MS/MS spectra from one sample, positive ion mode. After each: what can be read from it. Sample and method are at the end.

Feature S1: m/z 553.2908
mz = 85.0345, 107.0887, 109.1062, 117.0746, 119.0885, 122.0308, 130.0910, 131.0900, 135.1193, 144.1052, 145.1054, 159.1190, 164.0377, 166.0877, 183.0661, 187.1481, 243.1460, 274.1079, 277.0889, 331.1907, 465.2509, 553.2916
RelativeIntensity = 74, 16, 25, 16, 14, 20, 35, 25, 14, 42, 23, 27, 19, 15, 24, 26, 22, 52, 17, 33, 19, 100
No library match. No formula scored well. By mass alone: 166.0877 C9H12NO2+. RT = 315 s

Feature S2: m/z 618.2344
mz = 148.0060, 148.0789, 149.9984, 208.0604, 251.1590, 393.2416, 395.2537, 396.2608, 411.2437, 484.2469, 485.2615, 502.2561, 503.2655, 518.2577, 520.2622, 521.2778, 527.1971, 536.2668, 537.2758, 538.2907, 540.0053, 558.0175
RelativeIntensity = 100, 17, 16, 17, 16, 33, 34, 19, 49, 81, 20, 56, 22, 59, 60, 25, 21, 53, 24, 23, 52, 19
Tentatively 3-Sulfocholyltaurine, CC(CCC(=O)NCCS(=O)(=O)O)C1CCC2C3C(O)CC4CC(OS(=O)(=O)O)CCC4(C)C3CC(O)C12C or a related isomer (C26H45NO10S2, [M+Na]+). Class: Steroids and steroid derivatives. Estimated probability 0.50. RT = 320 s.
Candidates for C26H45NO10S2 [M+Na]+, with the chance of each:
- 3-Sulfocholyltaurine, CC(CCC(=O)NCCS(=O)(=O)O)C1CCC2C3C(O)CC4CC(OS(=O)(=O)O)CCC4(C)C3CC(O)C12C, p=0.07
- CC(CCC(=O)NCCS(=O)(=O)O)C1CCC2C3C(OS(=O)(=O)O)CC4CC(O)CCC4(C)C3CC(O)C12C, p=0.04
- none of these, p=0.89
Assigned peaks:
- 148.0060 C4H6NO3S+
- 148.0789 C6H14NOS+
- 149.9984 C5H5NNaOS+
- 208.0604 C10H10NO4+
- 411.2437 C19H39O7S+
- 520.2622 C24H42NO9S+ (loss of C2H3NaOS)
- 521.2778 C25H45O9S+ (loss of CNNaOS)
- 536.2668 C26H43NNaO7S+ (loss of H2O3S)
- 537.2758 C25H45O10S+ (loss of CNNaS)

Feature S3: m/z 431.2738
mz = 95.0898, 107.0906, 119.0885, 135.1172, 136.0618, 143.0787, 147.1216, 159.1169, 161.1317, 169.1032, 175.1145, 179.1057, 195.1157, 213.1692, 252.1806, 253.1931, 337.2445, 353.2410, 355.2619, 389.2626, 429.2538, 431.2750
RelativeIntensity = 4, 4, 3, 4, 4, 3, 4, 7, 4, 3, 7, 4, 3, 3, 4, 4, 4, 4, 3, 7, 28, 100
Composition C24H40NaO5+; not identified further. This scan alone may not settle the call. RT = 321 s

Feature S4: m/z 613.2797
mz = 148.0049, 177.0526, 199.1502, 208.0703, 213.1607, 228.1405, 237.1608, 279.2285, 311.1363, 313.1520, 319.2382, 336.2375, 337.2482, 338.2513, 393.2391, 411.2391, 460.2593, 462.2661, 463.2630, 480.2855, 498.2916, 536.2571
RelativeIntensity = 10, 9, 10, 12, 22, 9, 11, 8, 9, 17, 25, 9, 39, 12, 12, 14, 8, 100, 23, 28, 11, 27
C26H49N2O10S2+; most likely C26H45NO10S2 as [M+NH4]+. No structure assigned. Estimated probability 0.75. RT = 329 s.
Candidates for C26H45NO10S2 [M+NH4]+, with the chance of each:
- 3-Sulfocholyltaurine, CC(CCC(=O)NCCS(=O)(=O)O)C1CCC2C3C(O)CC4CC(OS(=O)(=O)O)CCC4(C)C3CC(O)C12C, p=0.21
- CC(CCC(=O)NCCS(=O)(=O)O)C1CCC2C3C(OS(=O)(=O)O)CC4CC(O)CCC4(C)C3CC(O)C12C, p=0.10
- CC(CCC(=O)NCCS(=O)(=O)O)C1CCC2C3C(OS(=O)(=O)O)C(O)C4CC(O)CCC4(C)C3CCC12C, p=0.04
- none of these, p=0.65
Assigned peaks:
- 177.0526 C6H13N2S2+
- 213.1607 C11H21N2O2+
- 228.1405 C12H22NOS+
- 237.1608 C13H21N2O2+
- 279.2285 C13H31N2O4+
- 319.2382 C19H31N2O2+
- 337.2482 C19H33N2O3+
- 480.2855 C23H46NO5S2+
- 498.2916 C23H48NO6S2+

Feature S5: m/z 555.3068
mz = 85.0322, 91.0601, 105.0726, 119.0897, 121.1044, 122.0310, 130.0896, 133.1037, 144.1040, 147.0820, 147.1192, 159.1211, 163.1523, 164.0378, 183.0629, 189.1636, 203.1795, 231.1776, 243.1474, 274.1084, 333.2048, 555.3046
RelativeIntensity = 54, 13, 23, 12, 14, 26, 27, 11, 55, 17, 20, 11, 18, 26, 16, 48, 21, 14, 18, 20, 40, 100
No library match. No formula scored well. RT = 330 s

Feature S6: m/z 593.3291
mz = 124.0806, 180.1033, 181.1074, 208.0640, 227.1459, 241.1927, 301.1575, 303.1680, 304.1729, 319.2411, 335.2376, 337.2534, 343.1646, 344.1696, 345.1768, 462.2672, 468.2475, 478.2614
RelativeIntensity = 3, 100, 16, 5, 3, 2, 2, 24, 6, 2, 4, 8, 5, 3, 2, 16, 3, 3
C33H45N4O6+; most likely C33H44N4O6 as [M+H]+. No structure assigned. This scan alone may not settle the call. Estimated probability 0.79. RT = 330 s.
Candidates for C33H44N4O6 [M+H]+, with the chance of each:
- Urobilinogen, CCC1=C(C)C(Cc2[nH]c(Cc3[nH]c(CC4NC(=O)C(C)=C4CC)c(C)c3CCC(=O)O)c(CCC(=O)O)c2C)NC1=O, p=0.34
- CCC1=C(C)C(Cc2[nH]c(Cc3[nH]c(CC4NC(=O)C(CC)=C4C)c(C)c3CCC(=O)O)c(CCC(=O)O)c2C)NC1=O, p=0.03
- none of these, p=0.63
Assigned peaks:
- 180.1033 C10H14NO2+
- 303.1680 C12H23N4O5+
- 335.2376 C24H31O+
- 337.2534 C24H33O+
- 343.1646 C19H23N2O4+

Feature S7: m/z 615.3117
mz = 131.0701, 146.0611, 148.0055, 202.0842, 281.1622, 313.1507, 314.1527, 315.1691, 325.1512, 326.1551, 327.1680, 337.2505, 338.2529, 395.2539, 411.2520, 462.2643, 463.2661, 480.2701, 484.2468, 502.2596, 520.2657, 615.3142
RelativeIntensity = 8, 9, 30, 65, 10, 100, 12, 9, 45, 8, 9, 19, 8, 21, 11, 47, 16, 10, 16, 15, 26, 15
[M+Na]+ of C33H44N4O6; best candidate, uncertain: Urobilinogen, CCC1=C(C)C(Cc2[nH]c(Cc3[nH]c(CC4NC(=O)C(C)=C4CC)c(C)c3CCC(=O)O)c(CCC(=O)O)c2C)NC1=O. Class: Tetrapyrroles and derivatives. This scan alone may not settle the call. Estimated probability 0.69. RT = 331 s.
Candidates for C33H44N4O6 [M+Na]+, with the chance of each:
- Urobilinogen, CCC1=C(C)C(Cc2[nH]c(Cc3[nH]c(CC4NC(=O)C(C)=C4CC)c(C)c3CCC(=O)O)c(CCC(=O)O)c2C)NC1=O, p=0.69
- CCC1=C(C)C(Cc2[nH]c(Cc3[nH]c(CC4NC(=O)C(CC)=C4C)c(C)c3CCC(=O)O)c(CCC(=O)O)c2C)NC1=O, p=0.07
- none of these, p=0.24
Assigned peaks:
- 131.0701 C6H11O3+
- 146.0611 C9H8NO+
- 202.0842 C10H13NNaO2+
- 480.2701 C27H39NNaO5+
- 520.2657 C29H39NNaO6+ (loss of C4H5N3)
- 615.3142 C33H44N4NaO6+ precursor

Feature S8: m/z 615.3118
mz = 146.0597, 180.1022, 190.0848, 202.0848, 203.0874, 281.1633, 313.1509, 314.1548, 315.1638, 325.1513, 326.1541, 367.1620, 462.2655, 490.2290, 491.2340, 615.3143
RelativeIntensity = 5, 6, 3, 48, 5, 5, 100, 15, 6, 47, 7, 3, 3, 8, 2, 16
[M+Na]+ of C33H44N4O6, probably Urobilinogen, CCC1=C(C)C(Cc2[nH]c(Cc3[nH]c(CC4NC(=O)C(C)=C4CC)c(C)c3CCC(=O)O)c(CCC(=O)O)c2C)NC1=O. Class: Tetrapyrroles and derivatives. Estimated probability 0.72. RT = 334 s.
Candidates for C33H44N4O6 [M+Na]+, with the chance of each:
- Urobilinogen, CCC1=C(C)C(Cc2[nH]c(Cc3[nH]c(CC4NC(=O)C(C)=C4CC)c(C)c3CCC(=O)O)c(CCC(=O)O)c2C)NC1=O, p=0.72
- CCC1=C(C)C(Cc2[nH]c(Cc3[nH]c(CC4NC(=O)C(CC)=C4C)c(C)c3CCC(=O)O)c(CCC(=O)O)c2C)NC1=O, p=0.08
- none of these, p=0.20
Assigned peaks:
- 146.0597 C9H8NO+
- 180.1022 C10H14NO2+
- 202.0848 C10H13NNaO2+
- 315.1638 C11H24N4NaO5+
- 490.2290 C26H33N3NaO5+
- 615.3143 C33H44N4NaO6+ precursor

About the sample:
Sample origin: Mus musculus
Instrument: maXis 4G
Study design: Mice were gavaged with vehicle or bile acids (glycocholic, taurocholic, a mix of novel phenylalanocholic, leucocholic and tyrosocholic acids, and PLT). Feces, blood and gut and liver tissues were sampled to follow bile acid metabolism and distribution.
Extract: methanol-water (7:3)
Material: feces
Time: time point 1
Treatment: vehicle
Title: Bile acids gavage experiment
MassIVE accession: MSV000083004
